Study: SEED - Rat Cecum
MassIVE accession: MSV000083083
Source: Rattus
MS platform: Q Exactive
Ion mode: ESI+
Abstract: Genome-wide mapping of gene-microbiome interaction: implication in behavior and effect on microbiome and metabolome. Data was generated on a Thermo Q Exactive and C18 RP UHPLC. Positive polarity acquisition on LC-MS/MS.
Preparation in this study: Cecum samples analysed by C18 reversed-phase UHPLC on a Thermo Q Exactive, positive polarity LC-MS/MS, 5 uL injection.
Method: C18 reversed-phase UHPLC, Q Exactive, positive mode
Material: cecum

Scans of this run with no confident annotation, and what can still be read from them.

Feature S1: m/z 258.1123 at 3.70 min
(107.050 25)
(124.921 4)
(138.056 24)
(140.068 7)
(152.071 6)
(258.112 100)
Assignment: Likely formula C15H15NO3 ([M+H]+, ion C15H16NO3+).
Peaks: 107.050 C7H7O+; 138.056 C7H8NO2+; 152.071 C8H10NO2+; 258.112 precursor
Candidates for C15H15NO3 [M+H]+, with the chance of each: methyl 4-[(4-hydroxyphenyl)methylamino]benzoate, COC(=O)c1ccc(NCc2ccc(O)cc2)cc1 0.33; 2-(4-hydroxyphenyl)-N-[(2-hydroxyphenyl)methyl]acetamide, O=C(Cc1ccc(O)cc1)NCc1ccccc1O 0.08; something else 0.59

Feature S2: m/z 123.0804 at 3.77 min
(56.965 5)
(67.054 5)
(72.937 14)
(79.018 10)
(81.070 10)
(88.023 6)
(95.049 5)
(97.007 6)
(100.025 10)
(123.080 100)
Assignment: Likely formula C8H10O ([M+H]+, ion C8H11O+).

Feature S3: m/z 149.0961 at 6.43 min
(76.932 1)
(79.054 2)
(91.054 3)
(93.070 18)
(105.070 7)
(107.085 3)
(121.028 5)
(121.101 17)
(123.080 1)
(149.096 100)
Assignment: Likely formula C10H12O ([M+H]+, ion C10H13O+).
Peaks: 79.054 C6H7+ (C4H6O lost); 91.054 C7H7+ (C3H6O lost); 93.070 C7H9+ (C3H4O lost); 105.070 C8H9+ (C2H4O lost); 107.085 C8H11+ (C2H2O lost); 121.101 C9H13+ (CO lost); 123.080 C8H11O+ (C2H2 lost); 149.096 precursor
Candidates for C10H12O [M+H]+, with the chance of each: Mesitaldehyde, Cc1cc(C)c(C=O)c(C)c1 0.11; Cuminaldehyde, CC(C)c1ccc(C=O)cc1 0.03; 2,4,5-trimethylbenzaldehyde, Cc1cc(C)c(C=O)cc1C 0.03; something else 0.83

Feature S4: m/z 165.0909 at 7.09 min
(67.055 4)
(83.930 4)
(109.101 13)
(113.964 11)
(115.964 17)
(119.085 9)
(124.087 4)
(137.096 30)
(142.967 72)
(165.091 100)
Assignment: Composition C10H13O2+; not identified further.

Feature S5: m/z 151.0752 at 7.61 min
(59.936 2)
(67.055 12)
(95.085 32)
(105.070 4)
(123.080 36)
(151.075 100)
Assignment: Likely formula C9H10O2 ([M+H]+, ion C9H11O2+).
Peaks: 67.055 C5H7+ (C4H4O2 lost); 95.085 C7H11+ (C2O2 lost); 105.070 C8H9+ (CH2O2 lost); 123.080 C8H11O+ (CO lost); 151.075 precursor
Candidates for C9H10O2 [M+H]+, with the chance of each: 2-Ethyl-4-(2-furanyl)-2-propenal, CCC(C=O)=Cc1ccco1 0.12; 2-methyl-3-(3-methylfuran-2-yl)prop-2-enal, CC(C=O)=Cc1occc1C 0.06; something else 0.82
